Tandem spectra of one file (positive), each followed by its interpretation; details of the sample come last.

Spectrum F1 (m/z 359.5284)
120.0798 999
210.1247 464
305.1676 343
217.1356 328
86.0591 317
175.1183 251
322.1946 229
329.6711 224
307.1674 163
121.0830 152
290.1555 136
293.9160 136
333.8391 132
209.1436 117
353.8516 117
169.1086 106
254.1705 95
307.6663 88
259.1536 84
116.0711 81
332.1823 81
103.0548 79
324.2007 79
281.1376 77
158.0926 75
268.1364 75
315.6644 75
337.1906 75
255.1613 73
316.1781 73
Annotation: Fragments with one fitting formula: 116.0711 C5H10NO2+, 86.0591 C4H8NO+. Elutes at 145 s.

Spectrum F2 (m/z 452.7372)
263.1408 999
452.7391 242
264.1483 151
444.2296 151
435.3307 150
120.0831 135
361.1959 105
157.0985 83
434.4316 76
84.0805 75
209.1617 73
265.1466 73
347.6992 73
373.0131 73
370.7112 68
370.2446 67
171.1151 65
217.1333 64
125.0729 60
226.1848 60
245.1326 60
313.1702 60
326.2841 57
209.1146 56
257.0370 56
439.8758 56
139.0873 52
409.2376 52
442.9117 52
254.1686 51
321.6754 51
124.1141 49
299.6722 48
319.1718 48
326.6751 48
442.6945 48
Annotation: Fragments with one fitting formula: 125.0729 C6H9N2O+, 84.0805 C5H10N+. Elutes at 161 s.

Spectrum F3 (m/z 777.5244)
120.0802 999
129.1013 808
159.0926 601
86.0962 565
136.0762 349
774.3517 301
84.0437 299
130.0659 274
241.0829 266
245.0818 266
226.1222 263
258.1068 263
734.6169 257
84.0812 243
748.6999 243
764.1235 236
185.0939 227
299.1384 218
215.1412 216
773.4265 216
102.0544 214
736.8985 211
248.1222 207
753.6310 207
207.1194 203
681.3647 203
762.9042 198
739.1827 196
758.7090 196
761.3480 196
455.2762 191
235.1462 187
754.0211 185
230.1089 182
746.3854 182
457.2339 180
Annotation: Fragments with one fitting formula: 102.0544 C4H8NO2+, 86.0962 C5H12N+, 84.0812 C5H10N+. Elutes at 214 s.

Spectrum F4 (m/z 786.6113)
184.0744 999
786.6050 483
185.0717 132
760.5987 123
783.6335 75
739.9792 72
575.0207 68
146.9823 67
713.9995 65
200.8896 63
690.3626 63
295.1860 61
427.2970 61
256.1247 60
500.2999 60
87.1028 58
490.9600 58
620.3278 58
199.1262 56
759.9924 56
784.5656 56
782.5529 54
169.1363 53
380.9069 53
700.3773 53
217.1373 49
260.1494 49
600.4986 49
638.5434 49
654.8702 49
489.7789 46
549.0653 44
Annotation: Tentative composition C44H85NO8P+. Likely class: Glycerophospholipids. This scan alone may not settle the call. Elutes at 270 s.

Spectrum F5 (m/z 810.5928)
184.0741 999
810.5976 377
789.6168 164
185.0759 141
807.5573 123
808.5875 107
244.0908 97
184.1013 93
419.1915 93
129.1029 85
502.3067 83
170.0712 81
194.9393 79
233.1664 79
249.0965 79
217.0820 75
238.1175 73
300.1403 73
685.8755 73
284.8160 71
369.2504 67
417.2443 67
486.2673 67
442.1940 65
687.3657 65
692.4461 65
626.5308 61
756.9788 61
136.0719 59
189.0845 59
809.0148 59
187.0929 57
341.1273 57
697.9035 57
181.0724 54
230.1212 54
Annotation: Likely the lipid PC 38:4 (C46H84NO8P, [M+H]+). This scan alone may not settle the call. Elutes at 270 s.

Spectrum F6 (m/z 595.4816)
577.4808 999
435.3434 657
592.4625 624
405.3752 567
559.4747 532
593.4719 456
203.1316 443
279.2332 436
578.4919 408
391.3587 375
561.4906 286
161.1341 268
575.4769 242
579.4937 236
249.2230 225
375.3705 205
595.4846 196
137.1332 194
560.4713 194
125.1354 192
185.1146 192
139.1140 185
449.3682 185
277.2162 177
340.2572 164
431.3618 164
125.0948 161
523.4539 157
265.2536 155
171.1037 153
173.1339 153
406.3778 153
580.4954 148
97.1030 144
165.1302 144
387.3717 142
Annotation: Tentative composition C36H65O6+. What was isolated is the M+2 isotope of that ion. Elutes at 349 s.

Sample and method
Source: Homo sapiens
Mass spectrometer: maXis
Preparation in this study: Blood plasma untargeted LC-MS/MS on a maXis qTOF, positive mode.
Sample: method: LC-MS/MS positive mode maXis; clinical group: after antibiotics; treatment: probe drugs (omeprazole, dextromethorphan, caffeine, midazolam); time: 120 min after dosing; material: blood plasma
Study: INN - Drug Metabolism Blood
Keywords: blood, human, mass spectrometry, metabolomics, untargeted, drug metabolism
